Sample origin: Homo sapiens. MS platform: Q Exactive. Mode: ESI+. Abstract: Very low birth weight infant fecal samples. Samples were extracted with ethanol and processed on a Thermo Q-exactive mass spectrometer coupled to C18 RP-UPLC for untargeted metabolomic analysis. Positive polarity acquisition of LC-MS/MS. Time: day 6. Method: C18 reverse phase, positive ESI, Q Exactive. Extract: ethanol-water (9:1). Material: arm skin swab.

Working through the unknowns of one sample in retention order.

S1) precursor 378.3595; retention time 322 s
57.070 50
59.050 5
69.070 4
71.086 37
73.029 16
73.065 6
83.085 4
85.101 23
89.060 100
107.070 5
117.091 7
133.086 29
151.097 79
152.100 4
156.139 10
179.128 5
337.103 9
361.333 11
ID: Tentatively 2-[2-(2-pentadecoxyethoxy)ethoxy]ethanol, CCCCCCCCCCCCCCCOCCOCCOCCO or a related isomer (C21H44O4, [M+NH4]+). A better scan would help confirm this. Confidence 0.64.
Structure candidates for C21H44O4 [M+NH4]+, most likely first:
2-[2-(2-pentadecoxyethoxy)ethoxy]ethanol, CCCCCCCCCCCCCCCOCCOCCOCCO, p=0.64
something else, p=0.36

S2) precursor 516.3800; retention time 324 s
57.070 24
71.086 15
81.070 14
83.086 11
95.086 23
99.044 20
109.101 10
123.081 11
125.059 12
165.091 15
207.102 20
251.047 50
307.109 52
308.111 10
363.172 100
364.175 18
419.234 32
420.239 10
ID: Low-mass fragments fit 95.086 C7H11+, 83.086 C6H11+, 81.070 C6H9+, 71.086 C5H11+, 57.070 C4H9+.

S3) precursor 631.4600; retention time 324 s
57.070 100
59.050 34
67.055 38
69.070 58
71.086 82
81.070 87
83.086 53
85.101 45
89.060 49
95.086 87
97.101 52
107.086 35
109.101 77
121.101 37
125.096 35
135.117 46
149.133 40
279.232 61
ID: Low-mass fragments fit 109.101 C8H13+, 95.086 C7H11+, 81.070 C6H9+, 71.086 C5H11+, 57.070 C4H9+.

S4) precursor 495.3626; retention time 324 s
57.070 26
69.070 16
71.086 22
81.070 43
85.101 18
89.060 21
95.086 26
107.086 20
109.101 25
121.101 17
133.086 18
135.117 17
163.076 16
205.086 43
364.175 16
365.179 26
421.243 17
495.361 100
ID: Best ion formula, uncertain: C27H52NaO6+.

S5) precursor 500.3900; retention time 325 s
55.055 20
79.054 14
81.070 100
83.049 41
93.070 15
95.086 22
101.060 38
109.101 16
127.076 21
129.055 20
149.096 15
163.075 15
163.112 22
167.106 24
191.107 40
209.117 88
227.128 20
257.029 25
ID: Best ion formula, uncertain: C28H54NO6+. A better scan would help confirm this. Confidence 0.72.

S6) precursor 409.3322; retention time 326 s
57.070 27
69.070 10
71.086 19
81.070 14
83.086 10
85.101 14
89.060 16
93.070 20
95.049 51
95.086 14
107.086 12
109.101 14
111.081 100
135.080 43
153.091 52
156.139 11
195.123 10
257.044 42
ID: Main product ions: 153.091 C9H13O2+, 135.080 C9H11O+, 111.081 C7H11O+, 95.049 C6H7O+, 93.070 C7H9+, 57.070 C4H9+. Likely formula C25H44O4 ([M+H]+, ion C25H45O4+). Confidence 0.76.

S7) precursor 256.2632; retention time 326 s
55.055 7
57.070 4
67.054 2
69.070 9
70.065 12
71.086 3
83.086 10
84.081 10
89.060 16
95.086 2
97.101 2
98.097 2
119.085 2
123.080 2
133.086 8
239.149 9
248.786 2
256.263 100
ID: Fragments: 84.081 C5H10N+, 83.086 C6H11+, 70.065 C4H8N+, 69.070 C5H9+, 57.070 C4H9+, 55.055 C4H7+. Best ion formula, uncertain: C16H34NO+. Confidence 0.79.

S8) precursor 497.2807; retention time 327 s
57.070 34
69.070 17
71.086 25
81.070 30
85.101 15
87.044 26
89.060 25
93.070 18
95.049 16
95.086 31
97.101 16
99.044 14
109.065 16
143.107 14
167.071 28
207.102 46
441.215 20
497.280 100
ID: Likely formula C28H43O4P ([M+Na]+, ion C28H43NaO4P+). This ion alone may not settle the call. Confidence 0.80.
